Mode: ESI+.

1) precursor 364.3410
S (> 20 %):
89.0608 151.0968 [C6H15O4+] 347.3158 [C20H43O4+ (loss of NH3)] 364.3424 [C20H46NO4+ precursor]
M (5–20 %):
133.0862
What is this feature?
Likely 2-[2-(2-tetradecoxyethoxy)ethoxy]ethanol, CCCCCCCCCCCCCCOCCOCCOCCO or a close isomer (C20H42O4, [M+NH4]+). Likely class: Organooxygen compounds. Estimated probability 0.72. tR 2.8 min.
Possible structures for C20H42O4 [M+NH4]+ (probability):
2-[2-(2-tetradecoxyethoxy)ethoxy]ethanol, CCCCCCCCCCCCCCOCCOCCOCCO: 72%
other: 28%

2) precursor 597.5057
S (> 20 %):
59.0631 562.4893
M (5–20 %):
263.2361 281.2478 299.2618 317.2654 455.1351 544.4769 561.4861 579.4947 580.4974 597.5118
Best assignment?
Ion formula probably C36H69O6+. This ion alone may not settle the call. tR 3.0 min.

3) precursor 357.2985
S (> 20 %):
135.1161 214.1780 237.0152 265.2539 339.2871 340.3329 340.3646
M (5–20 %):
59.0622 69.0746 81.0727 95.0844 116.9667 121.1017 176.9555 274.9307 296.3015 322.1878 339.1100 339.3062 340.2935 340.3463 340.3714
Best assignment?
Ion C21H41O4+, likely [M+H]+ of C21H40O4; structure open. tR 3.0 min.

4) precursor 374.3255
S (> 20 %):
247.2430 [C18H31+] 265.2532 [C18H33O+] 339.2917 [C21H39O3+ (loss of H2O + NH3)] 357.2986 [C21H41O4+ (loss of NH3)] 374.3269 [C21H44NO4+ precursor]
M (5–20 %):
67.0559 95.0856 [C7H11+] 121.1003 [C9H13+] 123.1183 135.1166 [C10H15+] 283.2703
W (≤ 5 %):
55.0565 149.1314 283.2566
Annotation?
Likely the lipid MG 18:1 (C21H40O4, [M+NH4]+). Estimated probability 0.90. tR 3.0 min.

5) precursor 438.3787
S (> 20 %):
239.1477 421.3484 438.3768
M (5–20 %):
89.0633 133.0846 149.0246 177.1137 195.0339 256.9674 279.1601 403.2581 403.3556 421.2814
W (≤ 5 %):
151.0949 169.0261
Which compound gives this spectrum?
Ion formula C23H52NO6+; adduct and structure open. A better scan would help confirm this. tR 3.0 min.

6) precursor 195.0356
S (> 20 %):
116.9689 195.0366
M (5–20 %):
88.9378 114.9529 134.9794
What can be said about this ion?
Likely inorganic or metal-containing ion. Estimated probability 0.80. tR 3.1 min.

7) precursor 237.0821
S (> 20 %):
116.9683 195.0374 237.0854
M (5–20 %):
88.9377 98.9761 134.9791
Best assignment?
Probably not a sample metabolite as such: calcium adduct ion, CaC8H21O3S+. Estimated probability 0.93. tR 3.1 min.

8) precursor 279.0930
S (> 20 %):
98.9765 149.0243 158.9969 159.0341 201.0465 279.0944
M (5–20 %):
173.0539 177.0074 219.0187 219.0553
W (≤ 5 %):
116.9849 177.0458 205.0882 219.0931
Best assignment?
Ion formula C18H16OP+; adduct and structure open. Much of the strong signal is not assigned to this ion. tR 3.1 min.

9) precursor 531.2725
S (> 20 %):
119.0863 [C9H11+] 531.2734 [C33H39O6+ precursor]
M (5–20 %):
133.0651 [C9H9O+] 263.1295 [C15H19O4+] 397.1989 [C24H29O5+] 411.1805 [C24H27O6+]
W (≤ 5 %):
235.1475 [C18H19+] 307.1161 [C16H19O6+]
Annotation?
Ion formula probably C33H39O6+. This ion alone may not settle the call. Estimated probability 0.78. tR 3.1 min.

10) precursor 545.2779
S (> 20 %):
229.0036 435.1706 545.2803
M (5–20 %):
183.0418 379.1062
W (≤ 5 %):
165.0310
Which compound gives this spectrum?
Tentative formulas, best first: C27H47O7P2+ (92% of fragment height). If right, neutral C27H46O7P2, [M+H]+. Assuming C27H47O7P2+: fragments: 435.1706 C19H33O7P2+, 379.1062 C15H25O7P2+, 165.0310 C5H10O4P+. tR 3.1 min.

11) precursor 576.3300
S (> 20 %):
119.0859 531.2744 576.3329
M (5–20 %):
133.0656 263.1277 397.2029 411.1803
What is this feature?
Losses from the precursor: C2H7N to 531.2744. By mass alone: 119.0859 C9H11+. Tentative formulas, best first: C35H46NO6+ (90% of fragment height); C28H51NO9P+ (97% of fragment height). tR 3.1 min.

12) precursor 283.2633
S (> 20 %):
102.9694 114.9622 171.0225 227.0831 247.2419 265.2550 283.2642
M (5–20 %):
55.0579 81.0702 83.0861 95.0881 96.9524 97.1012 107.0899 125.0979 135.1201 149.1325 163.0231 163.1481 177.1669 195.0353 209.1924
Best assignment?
Ion formula C18H35O2+; adduct and structure open. Much of the strong signal is not assigned to this ion. tR 3.2 min.

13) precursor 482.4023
S (> 20 %):
283.1738 [C12H27O7+] 465.3878 482.4054 [C25H56NO7+ precursor]
M (5–20 %):
89.0614 133.0853 177.1138 422.1853 429.3740 465.2926
W (≤ 5 %):
119.0876 195.0363 225.0569 227.2014 [C14H27O2+] 283.0521 419.3784 422.2242 447.3819 447.4028
Which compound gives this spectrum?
Ion C25H56NO7+, likely [M+NH4]+ of C25H52O7; structure open. A better scan would help confirm this. Estimated probability 0.89. tR 3.2 min.
Possible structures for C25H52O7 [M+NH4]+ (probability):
CCCCCCCCCCCCCOCCOCCOCCOCCOCCOCCO: 21%
CCCCCCCCCCCC(C)OCCOCCOCCOCCOCCOCCO (in silico): 7%
other: 72%

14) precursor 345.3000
S (> 20 %):
253.2527 [C17H33O+ (loss of C3H8O3)] 327.2899 [C20H39O3+ (loss of H2O)] 345.2991 [C20H41O4+ precursor]
M (5–20 %):
57.0735 71.0869 85.1020 [C6H13+] 271.2621 [C17H35O2+ (loss of C3H6O2)] 328.0845
W (≤ 5 %):
109.1010 [C8H13+] 235.2375
What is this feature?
A weak lead: MG 17:0, C20H40O4, [M+H]+. Estimated probability 0.62. tR 3.2 min.

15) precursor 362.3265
S (> 20 %):
253.2528 [C17H33O+] 327.2903 [C20H39O3+ (loss of H2O + NH3)] 345.3011 [C20H41O4+ (loss of NH3)]
M (5–20 %):
271.2628 [C17H35O2+ (loss of C3H9NO2)] 362.3277 [C20H44NO4+ precursor]
W (≤ 5 %):
57.0725 71.0872
Which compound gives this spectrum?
Likely the lipid MG 17:0 (C20H40O4, [M+NH4]+). Estimated probability 0.83. tR 3.3 min.

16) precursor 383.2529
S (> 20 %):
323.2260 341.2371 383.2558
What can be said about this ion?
Ion formula probably C20H40KO4+. This ion alone may not settle the call. tR 3.3 min.

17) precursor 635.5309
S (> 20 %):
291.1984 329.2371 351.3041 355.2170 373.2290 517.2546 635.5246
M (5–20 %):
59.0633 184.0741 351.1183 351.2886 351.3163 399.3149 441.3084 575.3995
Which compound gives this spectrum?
Ion formula probably C38H71N2O5+. This ion alone may not settle the call. tR 3.3 min.

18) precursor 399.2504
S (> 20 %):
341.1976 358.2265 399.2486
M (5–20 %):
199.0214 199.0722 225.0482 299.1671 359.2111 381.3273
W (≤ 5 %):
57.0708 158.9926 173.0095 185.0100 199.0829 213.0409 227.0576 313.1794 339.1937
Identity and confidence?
Ion formula probably C18H40O7P+. A better scan would help confirm this. tR 3.3 min.

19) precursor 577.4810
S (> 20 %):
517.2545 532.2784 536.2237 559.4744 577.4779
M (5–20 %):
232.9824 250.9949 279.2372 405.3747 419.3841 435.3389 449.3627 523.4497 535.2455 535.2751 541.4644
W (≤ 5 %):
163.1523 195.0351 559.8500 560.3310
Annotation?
Losses from the precursor: H2O to 559.4744, 2 H2O to 541.4644, 3 H2O to 523.4497. tR 3.3 min.

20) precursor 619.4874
S (> 20 %):
619.4898 [C36H68NaO6+ precursor]
M (5–20 %):
339.2494 [C18H36NaO4+]
W (≤ 5 %):
219.1757 [C15H23O+]
What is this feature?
Ion C36H68NaO6+, likely [M+Na]+ of C36H68O6; structure open. This ion alone may not settle the call. Estimated probability 0.84. tR 3.3 min.

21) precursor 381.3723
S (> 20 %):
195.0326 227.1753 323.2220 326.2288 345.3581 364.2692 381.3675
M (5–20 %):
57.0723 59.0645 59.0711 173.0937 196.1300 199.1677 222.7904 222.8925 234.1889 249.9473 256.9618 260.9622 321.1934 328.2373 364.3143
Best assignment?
Ion formula probably C25H49O2+. A better scan would help confirm this. tR 3.3 min.

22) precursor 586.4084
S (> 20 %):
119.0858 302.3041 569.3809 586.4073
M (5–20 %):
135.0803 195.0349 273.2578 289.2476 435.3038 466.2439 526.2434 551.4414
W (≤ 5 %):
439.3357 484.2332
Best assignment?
By mass alone: 119.0858 C9H11+. Tentative formulas, best first: C32H58N3NaO3P+ (77% of fragment height). tR 3.3 min.

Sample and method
Species: Homo sapiens
Time: 3 months
Material: serum
Method: positive mode
Treatment: aromatase inhibitor therapy
Clinical group: stopped therapy within 6 months due to arthralgia
Project: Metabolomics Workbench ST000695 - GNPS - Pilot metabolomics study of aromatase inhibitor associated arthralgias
